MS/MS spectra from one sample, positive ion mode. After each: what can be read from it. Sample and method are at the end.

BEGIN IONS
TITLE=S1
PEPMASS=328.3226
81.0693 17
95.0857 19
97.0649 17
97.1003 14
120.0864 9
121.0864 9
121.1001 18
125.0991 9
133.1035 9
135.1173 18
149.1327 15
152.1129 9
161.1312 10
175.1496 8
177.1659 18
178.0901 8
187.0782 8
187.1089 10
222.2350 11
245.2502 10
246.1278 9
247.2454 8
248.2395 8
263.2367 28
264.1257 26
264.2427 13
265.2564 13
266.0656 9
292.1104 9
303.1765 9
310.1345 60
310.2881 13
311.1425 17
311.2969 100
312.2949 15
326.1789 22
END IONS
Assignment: Tentative composition C20H42NO2+. Confidence 0.86. It comes off at 1.0 min.
Peak formulas, by exact mass: 311.2969: C20H39O2+ (loss of NH3); 248.2395: C17H30N+ (loss of C3H12O2); 175.1496: C13H19+ (loss of C7H23NO2); 161.1312: C12H17+ (loss of C8H25NO2); 149.1327: C11H17+ (loss of C9H25NO2); 135.1173: C10H15+ (loss of C10H27NO2); 121.1001: C9H13+; 97.1003: C7H13+; 97.0649: C6H9O+; 95.0857: C7H11+; 81.0693: C6H9+

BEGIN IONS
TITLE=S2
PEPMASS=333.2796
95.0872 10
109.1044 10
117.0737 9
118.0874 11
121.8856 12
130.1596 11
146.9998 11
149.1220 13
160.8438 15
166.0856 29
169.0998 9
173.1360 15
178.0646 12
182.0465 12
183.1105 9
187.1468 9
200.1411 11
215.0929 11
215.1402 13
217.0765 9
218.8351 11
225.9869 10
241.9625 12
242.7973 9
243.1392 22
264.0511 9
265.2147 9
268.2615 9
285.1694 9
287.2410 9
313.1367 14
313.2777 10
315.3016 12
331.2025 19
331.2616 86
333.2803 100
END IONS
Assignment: Fragments with one fitting formula: 130.1596 C8H20N+, 118.0874 C5H12NO2+, 95.0872 C7H11+. No formula scored well. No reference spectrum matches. It comes off at 1.0 min.

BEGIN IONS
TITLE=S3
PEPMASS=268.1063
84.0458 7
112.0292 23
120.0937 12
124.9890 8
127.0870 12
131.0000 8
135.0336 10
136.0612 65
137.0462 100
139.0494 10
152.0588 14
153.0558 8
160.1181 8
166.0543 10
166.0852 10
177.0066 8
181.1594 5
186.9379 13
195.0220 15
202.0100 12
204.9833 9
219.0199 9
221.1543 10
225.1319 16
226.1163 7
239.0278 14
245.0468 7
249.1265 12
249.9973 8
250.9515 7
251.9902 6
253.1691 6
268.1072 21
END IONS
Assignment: Likely formula C10H13N5O4 ([M+H]+, ion C10H14N5O4+). A better scan would help confirm this. Confidence 0.74. It comes off at 1.0 min.
Peak formulas, by exact mass: 137.0462: C5H5N4O+ (loss of C5H9NO3); 136.0612: C5H6N5+ (loss of C5H8O4); 127.0870: C6H11N2O+ (loss of C4H3N3O3); 84.0458: C4H6NO+ (loss of C6H8N4O3)

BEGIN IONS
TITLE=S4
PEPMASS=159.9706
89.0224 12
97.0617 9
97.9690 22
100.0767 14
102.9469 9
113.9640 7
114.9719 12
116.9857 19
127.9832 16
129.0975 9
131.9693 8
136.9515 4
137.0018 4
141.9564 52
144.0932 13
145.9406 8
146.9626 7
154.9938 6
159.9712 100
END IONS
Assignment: Tentative composition C4H2NO4S+. A better scan would help confirm this. It comes off at 1.1 min.

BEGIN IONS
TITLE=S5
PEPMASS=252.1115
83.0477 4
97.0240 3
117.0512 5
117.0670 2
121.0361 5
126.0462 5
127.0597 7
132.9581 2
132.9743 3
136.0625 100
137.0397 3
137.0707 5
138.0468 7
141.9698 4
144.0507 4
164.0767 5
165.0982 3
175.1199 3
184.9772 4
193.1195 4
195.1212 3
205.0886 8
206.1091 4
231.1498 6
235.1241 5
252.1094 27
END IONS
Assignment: Tentatively Deoxyadenosine, Nc1ncnc2c1ncn2C1CC(O)C(CO)O1 or a related isomer (C10H13N5O3, [M+H]+). Confidence 0.51. It comes off at 1.1 min.
Chance of each structure for C10H13N5O3 [M+H]+: 0.22 cordycepin, Nc1ncnc2c1ncn2C1OC(CO)CC1O; 0.07 Deoxyadenosine, Nc1ncnc2c1ncn2C1CC(O)C(CO)O1; 0.04 5'-deoxyadenosine, CC1OC(n2cnc3c(N)ncnc32)C(O)C1O; 0.03 [2-[(6-aminopurin-9-yl)methyl]-1,3-dioxolan-4-yl]methanol, Nc1ncnc2c1ncn2CC1OCC(CO)O1; 0.64 something else
Peak formulas, by exact mass: 252.1094: C10H14N5O3+ precursor; 137.0707: C7H9N2O+ (loss of C3H5N3O2); 136.0625: C5H6N5+ (loss of C5H8O3); 127.0597: C4H7N4O+ (loss of C6H7NO2)

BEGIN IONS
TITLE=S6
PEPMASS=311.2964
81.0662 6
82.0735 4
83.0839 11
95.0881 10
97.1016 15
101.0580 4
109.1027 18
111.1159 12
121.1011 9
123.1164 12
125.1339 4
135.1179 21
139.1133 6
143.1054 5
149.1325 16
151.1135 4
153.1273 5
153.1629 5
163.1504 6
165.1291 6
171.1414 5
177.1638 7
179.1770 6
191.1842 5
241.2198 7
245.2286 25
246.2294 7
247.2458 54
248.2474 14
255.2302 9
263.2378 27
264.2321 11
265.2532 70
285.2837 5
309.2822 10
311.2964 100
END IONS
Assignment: Probably FA 18:1 ethyl ester, C20H38O2, as [M+H]+. Confidence 0.89. It comes off at 1.0 min.
Peak formulas, by exact mass: 311.2964: C20H39O2+ precursor; 265.2532: C18H33O+ (loss of C2H6O); 263.2378: C18H31O+ (loss of C2H8O); 255.2302: C16H31O2+ (loss of C4H8); 245.2286: C18H29+ (loss of C2H10O2); 165.1291: C11H17O+ (loss of C9H22O); 153.1629: C11H21+ (loss of C9H18O2); 153.1273: C10H17O+ (loss of C10H22O); 149.1325: C11H17+ (loss of C9H22O2); 143.1054: C8H15O2+ (loss of C12H24); 139.1133: C9H15O+ (loss of C11H24O); 135.1179: C10H15+ (loss of C10H24O2); 125.1339: C9H17+ (loss of C11H22O2); 123.1164: C9H15+ (loss of C11H24O2); 121.1011: C9H13+ (loss of C11H26O2); 111.1159: C8H15+; 109.1027: C8H13+; 101.0580: C5H9O2+; 97.1016: C7H13+; 83.0839: C6H11+

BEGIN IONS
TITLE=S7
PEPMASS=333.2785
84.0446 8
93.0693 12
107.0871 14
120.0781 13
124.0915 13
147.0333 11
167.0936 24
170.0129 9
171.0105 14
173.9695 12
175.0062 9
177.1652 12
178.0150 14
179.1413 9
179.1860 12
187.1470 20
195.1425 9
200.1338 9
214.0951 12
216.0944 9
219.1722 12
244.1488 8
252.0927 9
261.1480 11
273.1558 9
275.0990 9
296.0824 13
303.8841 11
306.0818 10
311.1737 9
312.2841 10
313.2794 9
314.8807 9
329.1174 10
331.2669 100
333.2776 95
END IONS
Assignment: The ion is C20H38NaO2+. This ion alone may not settle the call. Much of the strong signal is not assigned to this ion. It comes off at 1.0 min.

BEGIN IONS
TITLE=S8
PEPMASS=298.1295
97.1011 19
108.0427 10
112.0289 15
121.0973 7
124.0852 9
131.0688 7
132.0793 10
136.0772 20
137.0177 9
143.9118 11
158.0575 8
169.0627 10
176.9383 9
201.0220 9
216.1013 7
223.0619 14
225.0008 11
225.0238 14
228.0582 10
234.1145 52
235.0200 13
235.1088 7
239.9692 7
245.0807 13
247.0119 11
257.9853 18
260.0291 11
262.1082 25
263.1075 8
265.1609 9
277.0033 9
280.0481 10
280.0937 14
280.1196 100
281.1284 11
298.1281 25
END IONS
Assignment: Tentative composition C14H20NO6+. Confidence 0.57. It comes off at 1.1 min.
Peak formulas, by exact mass: 298.1281: C14H20NO6+ precursor; 280.1196: C14H18NO5+ (loss of H2O); 262.1082: C14H16NO4+ (loss of 2 H2O); 245.0807: C14H13O4+ (loss of 2 H2O + NH3); 234.1145: C13H16NO3+ (loss of CH2O2 + H2O); 223.0619: C11H11O5+ (loss of C3H9NO); 216.1013: C13H14NO2+ (loss of CH6O4); 136.0772: C8H10NO+ (loss of C6H10O5); 132.0793: C9H10N+ (loss of C5H10O6); 131.0688: C6H11O3+ (loss of C8H9NO3); 108.0427: C6H6NO+ (loss of C8H14O5); 97.1011: C7H13+

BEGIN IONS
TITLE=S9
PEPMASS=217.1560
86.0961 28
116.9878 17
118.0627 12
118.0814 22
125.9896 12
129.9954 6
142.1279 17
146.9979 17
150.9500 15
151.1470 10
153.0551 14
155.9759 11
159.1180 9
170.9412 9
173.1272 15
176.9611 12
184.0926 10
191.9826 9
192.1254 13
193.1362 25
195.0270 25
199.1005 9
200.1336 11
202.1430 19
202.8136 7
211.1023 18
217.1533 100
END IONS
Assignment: Tentative composition C10H21N2O3+. A better scan would help confirm this. Much of the strong signal is not assigned to this ion. It comes off at 1.3 min.

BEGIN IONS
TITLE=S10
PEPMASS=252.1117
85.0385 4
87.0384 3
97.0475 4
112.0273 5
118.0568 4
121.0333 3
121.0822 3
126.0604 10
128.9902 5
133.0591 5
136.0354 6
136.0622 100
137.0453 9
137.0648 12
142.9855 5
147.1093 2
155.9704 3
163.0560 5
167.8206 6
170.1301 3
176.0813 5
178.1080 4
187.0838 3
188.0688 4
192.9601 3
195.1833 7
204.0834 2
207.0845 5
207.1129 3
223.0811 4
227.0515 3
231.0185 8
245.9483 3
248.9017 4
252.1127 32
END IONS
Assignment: Tentatively Deoxyadenosine, Nc1ncnc2c1ncn2C1CC(O)C(CO)O1 or a related isomer (C10H13N5O3, [M+H]+). A better scan would help confirm this. Confidence 0.51. It comes off at 1.1 min.
Chance of each structure for C10H13N5O3 [M+H]+: 0.20 cordycepin, Nc1ncnc2c1ncn2C1OC(CO)CC1O; 0.07 Deoxyadenosine, Nc1ncnc2c1ncn2C1CC(O)C(CO)O1; 0.03 5'-deoxyadenosine, CC1OC(n2cnc3c(N)ncnc32)C(O)C1O; 0.03 [2-[(6-aminopurin-9-yl)methyl]-1,3-dioxolan-4-yl]methanol, Nc1ncnc2c1ncn2CC1OCC(CO)O1; 0.67 something else
Peak formulas, by exact mass: 176.0813: C9H10N3O+ (loss of CH4N2O2); 137.0453: C5H5N4O+ (loss of C5H9NO2); 136.0622: C5H6N5+ (loss of C5H8O3); 85.0385: C3H5N2O+ (loss of C7H9N3O2)

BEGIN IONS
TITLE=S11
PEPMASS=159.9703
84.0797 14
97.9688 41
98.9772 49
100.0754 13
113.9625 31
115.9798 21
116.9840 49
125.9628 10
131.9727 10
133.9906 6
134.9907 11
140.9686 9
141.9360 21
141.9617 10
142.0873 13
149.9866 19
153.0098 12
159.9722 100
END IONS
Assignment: Precursor loses CO2 to 115.9798. No formula scored well. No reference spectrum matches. It comes off at 1.1 min.

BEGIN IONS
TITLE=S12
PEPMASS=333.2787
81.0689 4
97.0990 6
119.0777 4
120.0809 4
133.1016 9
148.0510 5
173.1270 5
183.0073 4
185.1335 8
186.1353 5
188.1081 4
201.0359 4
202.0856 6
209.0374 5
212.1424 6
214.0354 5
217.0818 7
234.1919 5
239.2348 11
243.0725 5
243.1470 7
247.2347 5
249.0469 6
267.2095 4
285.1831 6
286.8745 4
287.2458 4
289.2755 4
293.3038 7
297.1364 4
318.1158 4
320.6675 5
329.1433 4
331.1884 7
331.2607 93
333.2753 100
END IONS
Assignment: The ion is C20H38NaO2+. This ion alone may not settle the call. It comes off at 1.1 min.

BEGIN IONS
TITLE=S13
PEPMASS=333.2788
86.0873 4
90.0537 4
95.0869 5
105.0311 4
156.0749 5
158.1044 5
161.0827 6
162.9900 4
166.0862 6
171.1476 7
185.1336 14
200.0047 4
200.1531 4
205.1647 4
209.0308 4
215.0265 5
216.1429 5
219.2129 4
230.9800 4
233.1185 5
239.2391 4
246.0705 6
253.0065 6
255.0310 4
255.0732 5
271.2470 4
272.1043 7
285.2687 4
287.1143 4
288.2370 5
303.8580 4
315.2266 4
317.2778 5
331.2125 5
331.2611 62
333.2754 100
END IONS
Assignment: Tentative composition C22H37O2+. A better scan would help confirm this. It comes off at 1.3 min.

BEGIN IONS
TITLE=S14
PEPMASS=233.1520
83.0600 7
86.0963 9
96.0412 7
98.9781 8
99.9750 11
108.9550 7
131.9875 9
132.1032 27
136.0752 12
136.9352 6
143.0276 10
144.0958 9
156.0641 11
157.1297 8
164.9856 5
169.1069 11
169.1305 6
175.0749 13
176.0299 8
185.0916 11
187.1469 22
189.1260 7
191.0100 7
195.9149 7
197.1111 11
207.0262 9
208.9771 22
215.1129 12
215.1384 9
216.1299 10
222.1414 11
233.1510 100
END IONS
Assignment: The ion is C10H21N2O4+. A better scan would help confirm this. It comes off at 1.0 min.

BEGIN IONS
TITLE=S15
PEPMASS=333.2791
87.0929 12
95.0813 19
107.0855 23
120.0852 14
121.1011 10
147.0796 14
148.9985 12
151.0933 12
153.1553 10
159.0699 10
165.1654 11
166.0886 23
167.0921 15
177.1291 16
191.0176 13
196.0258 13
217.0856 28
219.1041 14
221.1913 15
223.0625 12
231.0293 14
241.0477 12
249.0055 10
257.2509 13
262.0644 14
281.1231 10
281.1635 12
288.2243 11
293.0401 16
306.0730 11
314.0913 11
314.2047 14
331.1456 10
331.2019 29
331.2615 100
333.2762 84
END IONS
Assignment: Tentative composition C22H37O2+. Much of the strong signal is not assigned to this ion. It comes off at 1.2 min.

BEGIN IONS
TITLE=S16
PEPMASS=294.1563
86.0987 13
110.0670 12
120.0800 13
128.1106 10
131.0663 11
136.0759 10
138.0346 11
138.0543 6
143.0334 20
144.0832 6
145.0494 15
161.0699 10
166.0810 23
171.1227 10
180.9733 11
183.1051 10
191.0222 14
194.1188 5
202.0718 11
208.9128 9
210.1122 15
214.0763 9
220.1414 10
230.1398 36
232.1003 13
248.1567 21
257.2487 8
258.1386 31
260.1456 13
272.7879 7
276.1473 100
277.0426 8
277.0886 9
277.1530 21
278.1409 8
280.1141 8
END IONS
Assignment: The ion is C12H24NO7+. A better scan would help confirm this. It comes off at 1.0 min.

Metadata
Species: Mus musculus
MS platform: maXis
Study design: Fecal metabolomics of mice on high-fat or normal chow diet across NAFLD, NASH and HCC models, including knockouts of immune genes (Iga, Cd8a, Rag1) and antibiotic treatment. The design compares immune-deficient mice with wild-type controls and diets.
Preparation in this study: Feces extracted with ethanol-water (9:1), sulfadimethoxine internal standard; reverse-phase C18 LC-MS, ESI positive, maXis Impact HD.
This injection: strain: C57Bl/6; extract: ethanol-water (9:1); treatment: high-fat diet; health: NASH, obese, no b or t cells; method: reverse phase C18, ESI positive, maXis Impact HD; material: feces; time: 6 months; antibiotics: none
Dataset: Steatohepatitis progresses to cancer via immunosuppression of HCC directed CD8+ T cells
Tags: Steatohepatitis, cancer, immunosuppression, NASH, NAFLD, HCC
